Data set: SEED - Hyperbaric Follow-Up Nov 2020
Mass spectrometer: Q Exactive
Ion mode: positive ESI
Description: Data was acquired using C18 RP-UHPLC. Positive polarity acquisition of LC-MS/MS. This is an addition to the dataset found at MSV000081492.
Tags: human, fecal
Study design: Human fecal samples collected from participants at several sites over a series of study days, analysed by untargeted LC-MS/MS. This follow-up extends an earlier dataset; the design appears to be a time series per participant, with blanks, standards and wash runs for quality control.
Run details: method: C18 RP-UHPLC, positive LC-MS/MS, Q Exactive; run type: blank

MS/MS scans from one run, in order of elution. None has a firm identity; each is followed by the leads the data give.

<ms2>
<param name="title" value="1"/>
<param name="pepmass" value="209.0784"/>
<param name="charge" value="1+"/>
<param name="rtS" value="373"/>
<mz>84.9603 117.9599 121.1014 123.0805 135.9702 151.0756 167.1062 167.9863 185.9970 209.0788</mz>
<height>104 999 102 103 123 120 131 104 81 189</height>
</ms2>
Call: Tentative composition C9H14NaO4+. May be an in-source fragment. Much of the strong signal is not assigned to this ion.

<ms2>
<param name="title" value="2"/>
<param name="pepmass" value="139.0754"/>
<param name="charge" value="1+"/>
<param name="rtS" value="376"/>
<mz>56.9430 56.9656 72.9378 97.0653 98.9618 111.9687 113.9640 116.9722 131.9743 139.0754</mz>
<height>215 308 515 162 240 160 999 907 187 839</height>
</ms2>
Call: Losses from the precursor: C2H2O to 97.0653. C8H11O2+; most likely C8H10O2 as [M+H]+. No structure assigned. Much of the strong signal is not assigned to this ion.

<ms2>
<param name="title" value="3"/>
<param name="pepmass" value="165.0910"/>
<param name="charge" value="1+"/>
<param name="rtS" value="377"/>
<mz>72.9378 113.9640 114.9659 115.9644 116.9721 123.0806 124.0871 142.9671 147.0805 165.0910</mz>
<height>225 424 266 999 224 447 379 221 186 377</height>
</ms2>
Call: Losses from the precursor: H2O to 147.0805, C2H2O to 123.0806. Fragments: 147.0805 C10H11O+, 123.0806 C8H11O+. C10H13O2+; most likely C10H12O2 as [M+H]+. No structure assigned. Much of the strong signal is not assigned to this ion.

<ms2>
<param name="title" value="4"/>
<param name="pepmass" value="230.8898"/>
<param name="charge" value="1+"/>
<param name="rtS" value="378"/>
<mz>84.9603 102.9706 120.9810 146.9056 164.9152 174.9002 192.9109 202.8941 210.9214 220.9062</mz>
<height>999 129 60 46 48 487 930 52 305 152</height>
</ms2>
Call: Reads as inorganic or metal-containing ion. Estimated probability 0.80.

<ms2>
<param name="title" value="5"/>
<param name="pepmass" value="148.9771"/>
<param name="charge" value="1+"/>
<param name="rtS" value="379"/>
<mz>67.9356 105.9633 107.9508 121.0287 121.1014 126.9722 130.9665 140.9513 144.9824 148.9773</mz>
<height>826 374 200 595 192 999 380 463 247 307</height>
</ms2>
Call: Reads as inorganic or metal-containing ion. Estimated probability 0.80.

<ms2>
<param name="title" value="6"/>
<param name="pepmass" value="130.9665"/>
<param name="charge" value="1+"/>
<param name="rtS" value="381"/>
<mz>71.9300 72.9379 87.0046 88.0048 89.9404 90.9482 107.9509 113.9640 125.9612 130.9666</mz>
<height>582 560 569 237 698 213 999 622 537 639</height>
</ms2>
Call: Reads as inorganic or metal-containing ion. Estimated probability 0.80.

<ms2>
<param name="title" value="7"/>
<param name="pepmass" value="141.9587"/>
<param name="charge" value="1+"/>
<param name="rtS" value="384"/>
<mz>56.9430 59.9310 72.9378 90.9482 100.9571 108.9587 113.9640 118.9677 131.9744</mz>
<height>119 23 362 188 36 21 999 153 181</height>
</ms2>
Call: Reads as inorganic or metal-containing ion. Estimated probability 0.80.

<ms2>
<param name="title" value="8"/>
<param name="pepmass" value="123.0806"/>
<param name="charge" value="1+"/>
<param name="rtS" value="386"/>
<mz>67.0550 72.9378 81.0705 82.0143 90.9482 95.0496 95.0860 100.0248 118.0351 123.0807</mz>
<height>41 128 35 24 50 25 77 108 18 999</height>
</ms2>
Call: Losses from the precursor: CO to 95.0860, C2H4 to 95.0496, C2H2O to 81.0705. The ion is C8H11O+. A better scan would help confirm this.

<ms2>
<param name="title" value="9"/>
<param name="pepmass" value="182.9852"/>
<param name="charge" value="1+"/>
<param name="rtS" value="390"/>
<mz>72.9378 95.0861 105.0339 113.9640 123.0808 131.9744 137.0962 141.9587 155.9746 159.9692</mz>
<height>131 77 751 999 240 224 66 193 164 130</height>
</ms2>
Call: Reads as iron adduct ion (FeC5H7N2O2+). Estimated probability 0.71.

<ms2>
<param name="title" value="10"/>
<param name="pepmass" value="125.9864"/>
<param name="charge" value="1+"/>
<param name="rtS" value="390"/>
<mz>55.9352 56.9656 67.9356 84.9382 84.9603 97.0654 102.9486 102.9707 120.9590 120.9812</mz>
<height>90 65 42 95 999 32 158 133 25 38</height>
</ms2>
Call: Reads as inorganic or metal-containing ion. Estimated probability 0.80.

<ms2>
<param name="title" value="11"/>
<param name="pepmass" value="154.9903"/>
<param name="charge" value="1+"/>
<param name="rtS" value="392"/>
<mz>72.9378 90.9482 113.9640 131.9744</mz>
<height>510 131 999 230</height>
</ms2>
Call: Reads as inorganic or metal-containing ion. Estimated probability 0.80.

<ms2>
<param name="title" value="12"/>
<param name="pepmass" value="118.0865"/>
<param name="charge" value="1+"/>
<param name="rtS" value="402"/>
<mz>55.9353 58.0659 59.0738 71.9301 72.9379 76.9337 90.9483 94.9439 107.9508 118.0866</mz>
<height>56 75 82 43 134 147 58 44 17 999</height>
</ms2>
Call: Losses from the precursor: C2H4O2 to 58.0659. Tentative composition C5H12NO2+.

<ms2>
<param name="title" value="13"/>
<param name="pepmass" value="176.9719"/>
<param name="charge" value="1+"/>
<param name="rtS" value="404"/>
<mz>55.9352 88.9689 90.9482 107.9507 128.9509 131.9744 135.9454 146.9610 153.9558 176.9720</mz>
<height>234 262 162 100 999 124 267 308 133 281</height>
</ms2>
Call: Reads as inorganic or metal-containing ion. Estimated probability 0.80.

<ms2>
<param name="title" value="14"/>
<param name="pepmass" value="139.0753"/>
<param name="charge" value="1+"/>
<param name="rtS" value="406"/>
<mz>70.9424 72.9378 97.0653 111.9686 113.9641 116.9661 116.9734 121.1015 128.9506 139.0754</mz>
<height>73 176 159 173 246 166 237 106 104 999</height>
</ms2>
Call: Losses from the precursor: C2H2O to 97.0653. Tentative composition C8H11O2+. This spectrum alone may not be enough to confirm it. Much of the strong signal is not assigned to this ion.

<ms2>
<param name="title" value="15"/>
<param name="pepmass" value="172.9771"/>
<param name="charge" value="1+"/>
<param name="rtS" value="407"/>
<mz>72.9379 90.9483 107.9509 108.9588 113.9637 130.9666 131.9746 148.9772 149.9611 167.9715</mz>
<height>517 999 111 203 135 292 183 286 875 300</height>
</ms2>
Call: Reads as inorganic or metal-containing ion. Estimated probability 0.80.

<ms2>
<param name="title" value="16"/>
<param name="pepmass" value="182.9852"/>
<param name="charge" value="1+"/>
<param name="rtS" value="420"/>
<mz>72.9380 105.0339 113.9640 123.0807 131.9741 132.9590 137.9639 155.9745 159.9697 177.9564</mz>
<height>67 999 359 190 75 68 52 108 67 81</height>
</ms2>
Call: Reads as iron adduct ion (FeC5H7N2O2+). Estimated probability 0.71.

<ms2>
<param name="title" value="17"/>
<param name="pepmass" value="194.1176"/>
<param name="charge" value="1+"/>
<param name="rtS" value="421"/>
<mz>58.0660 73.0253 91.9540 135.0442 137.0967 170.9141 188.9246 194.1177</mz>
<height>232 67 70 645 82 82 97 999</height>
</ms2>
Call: Losses from the precursor: C3H9N to 135.0442. Peaks explained: 137.0967 C9H13O+, 135.0442 C8H7O2+, 58.0660 C3H8N+. Tentatively (4-carboxyphenyl)methyl-trimethylazanium, C[N+](C)(C)Cc1ccc(C(=O)O)cc1 or a related isomer (C11H16NO2, [M]+). Estimated probability 0.51.
Candidates for C11H16NO2 [M]+, with the chance of each: (4-carboxyphenyl)methyl-trimethylazanium, C[N+](C)(C)Cc1ccc(C(=O)O)cc1, p=38%; (3-carboxyphenyl)methyl-trimethylazanium, C[N+](C)(C)Cc1cccc(C(=O)O)c1, p=3%; other, p=59%

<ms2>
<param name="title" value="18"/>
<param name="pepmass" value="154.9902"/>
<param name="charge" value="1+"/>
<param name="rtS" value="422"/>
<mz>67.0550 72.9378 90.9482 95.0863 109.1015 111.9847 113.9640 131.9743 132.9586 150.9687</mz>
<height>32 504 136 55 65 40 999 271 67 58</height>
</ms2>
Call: Reads as inorganic or metal-containing ion. Estimated probability 0.80.

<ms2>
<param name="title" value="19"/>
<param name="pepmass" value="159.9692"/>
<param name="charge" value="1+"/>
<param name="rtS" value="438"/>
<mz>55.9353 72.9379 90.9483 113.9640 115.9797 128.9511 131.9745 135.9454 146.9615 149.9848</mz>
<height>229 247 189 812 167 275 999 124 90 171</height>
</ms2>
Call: Reads as inorganic or metal-containing ion. Estimated probability 0.80.

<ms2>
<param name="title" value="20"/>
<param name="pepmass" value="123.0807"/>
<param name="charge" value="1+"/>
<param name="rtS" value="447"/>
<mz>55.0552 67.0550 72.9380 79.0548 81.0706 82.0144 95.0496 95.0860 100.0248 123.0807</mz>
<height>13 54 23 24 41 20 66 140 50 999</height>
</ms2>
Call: Losses from the precursor: CO to 95.0860, C2H4 to 95.0496, C2H2O to 81.0706. Fragment formulas: 95.0860 C7H11+, 95.0496 C6H7O+, 81.0706 C6H9+, 79.0548 C6H7+, 67.0550 C5H7+, 55.0552 C4H7+. C8H11O+; most likely C8H10O as [M+H]+. No structure assigned. Estimated probability 0.78.

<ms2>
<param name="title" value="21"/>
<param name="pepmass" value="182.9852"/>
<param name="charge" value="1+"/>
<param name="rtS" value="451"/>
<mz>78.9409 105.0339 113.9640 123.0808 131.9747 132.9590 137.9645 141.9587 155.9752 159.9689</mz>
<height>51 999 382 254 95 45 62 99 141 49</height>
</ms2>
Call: Reads as iron adduct ion (FeC5H7N2O2+). Estimated probability 0.71.

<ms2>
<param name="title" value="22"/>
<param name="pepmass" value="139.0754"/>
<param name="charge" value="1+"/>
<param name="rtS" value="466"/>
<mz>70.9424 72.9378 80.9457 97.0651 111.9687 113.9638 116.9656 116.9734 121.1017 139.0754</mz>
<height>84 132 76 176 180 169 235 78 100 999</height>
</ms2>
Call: Losses from the precursor: C2H2O to 97.0651. Tentative composition C8H11O2+. This spectrum alone may not be enough to confirm it.

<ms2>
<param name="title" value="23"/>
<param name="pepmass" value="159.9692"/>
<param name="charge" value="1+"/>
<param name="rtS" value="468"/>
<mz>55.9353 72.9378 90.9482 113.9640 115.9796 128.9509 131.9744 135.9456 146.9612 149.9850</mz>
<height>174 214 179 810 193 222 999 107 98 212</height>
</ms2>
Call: Reads as inorganic or metal-containing ion. Estimated probability 0.80.

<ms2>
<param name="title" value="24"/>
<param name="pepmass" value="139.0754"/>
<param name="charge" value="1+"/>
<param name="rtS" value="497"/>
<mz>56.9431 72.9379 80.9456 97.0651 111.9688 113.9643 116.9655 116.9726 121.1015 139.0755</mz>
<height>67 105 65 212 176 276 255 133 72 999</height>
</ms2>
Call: Losses from the precursor: C2H2O to 97.0651. Tentative composition C8H11O2+. This spectrum alone may not be enough to confirm it.

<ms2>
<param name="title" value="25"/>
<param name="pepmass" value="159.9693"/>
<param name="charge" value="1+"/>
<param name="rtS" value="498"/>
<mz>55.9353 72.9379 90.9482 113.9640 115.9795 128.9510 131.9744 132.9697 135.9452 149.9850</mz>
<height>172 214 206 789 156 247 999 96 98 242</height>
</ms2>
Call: Reads as inorganic or metal-containing ion. Estimated probability 0.80.

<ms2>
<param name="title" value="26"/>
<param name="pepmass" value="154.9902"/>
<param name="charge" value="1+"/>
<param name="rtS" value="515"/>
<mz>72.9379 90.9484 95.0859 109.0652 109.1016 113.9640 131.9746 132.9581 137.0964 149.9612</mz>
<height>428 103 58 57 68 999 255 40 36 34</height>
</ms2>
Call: Reads as inorganic or metal-containing ion. Estimated probability 0.80.

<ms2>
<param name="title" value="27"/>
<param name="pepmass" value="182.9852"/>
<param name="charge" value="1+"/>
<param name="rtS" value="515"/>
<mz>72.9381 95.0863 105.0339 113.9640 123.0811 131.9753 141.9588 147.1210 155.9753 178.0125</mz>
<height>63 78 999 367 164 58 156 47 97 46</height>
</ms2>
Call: Reads as iron adduct ion (FeC5H7N2O2+). Estimated probability 0.71.

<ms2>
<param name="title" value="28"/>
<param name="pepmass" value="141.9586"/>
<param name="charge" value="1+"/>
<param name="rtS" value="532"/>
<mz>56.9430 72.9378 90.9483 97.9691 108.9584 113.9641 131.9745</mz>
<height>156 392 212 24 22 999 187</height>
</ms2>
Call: Reads as inorganic or metal-containing ion. Estimated probability 0.80.

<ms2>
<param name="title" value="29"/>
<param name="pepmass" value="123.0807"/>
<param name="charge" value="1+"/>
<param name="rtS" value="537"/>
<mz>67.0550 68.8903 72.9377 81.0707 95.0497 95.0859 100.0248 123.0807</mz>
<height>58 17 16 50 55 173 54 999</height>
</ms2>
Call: Losses from the precursor: CO to 95.0859, C2H4 to 95.0497, C2H2O to 81.0707. Main product ions: 95.0859 C7H11+, 95.0497 C6H7O+, 67.0550 C5H7+. C8H11O+; most likely C8H10O as [M+H]+. No structure assigned. Estimated probability 0.78.
Candidates for C8H10O [M+H]+, with the chance of each: 4-Ethylphenol, CCc1ccc(O)cc1, p=14%; 2-Ethylphenol, CCc1ccccc1O, p=7%; 3-Ethylphenol, CCc1cccc(O)c1, p=5%; other, p=74%

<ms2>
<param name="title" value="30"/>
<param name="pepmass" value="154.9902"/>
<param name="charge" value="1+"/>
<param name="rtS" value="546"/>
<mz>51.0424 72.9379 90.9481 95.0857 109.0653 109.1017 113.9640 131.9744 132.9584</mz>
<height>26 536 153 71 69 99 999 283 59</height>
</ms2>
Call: Reads as inorganic or metal-containing ion. Estimated probability 0.80.

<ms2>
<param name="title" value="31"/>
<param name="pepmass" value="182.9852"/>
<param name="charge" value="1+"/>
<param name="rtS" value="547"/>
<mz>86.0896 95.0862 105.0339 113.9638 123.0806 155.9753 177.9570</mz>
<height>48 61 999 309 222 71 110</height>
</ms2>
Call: Reads as iron adduct ion (FeC5H7N2O2+). Estimated probability 0.71.

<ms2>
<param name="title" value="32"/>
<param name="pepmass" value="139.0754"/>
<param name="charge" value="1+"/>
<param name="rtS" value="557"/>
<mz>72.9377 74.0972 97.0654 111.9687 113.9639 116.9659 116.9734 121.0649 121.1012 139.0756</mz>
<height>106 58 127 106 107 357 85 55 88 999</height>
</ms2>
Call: Losses from the precursor: H2O to 121.0649, C2H2O to 97.0654. Tentative composition C8H11O2+. This spectrum alone may not be enough to confirm it.

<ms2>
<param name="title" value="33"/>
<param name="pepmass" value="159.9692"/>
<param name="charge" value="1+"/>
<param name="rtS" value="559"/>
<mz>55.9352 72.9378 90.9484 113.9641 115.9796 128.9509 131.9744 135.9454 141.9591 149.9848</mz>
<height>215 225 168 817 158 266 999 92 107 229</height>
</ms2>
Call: Reads as inorganic or metal-containing ion. Estimated probability 0.80.

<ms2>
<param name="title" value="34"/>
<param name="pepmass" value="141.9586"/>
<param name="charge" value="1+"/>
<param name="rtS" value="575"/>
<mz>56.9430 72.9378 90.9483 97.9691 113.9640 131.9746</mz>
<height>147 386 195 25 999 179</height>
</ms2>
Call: Reads as inorganic or metal-containing ion. Estimated probability 0.80.
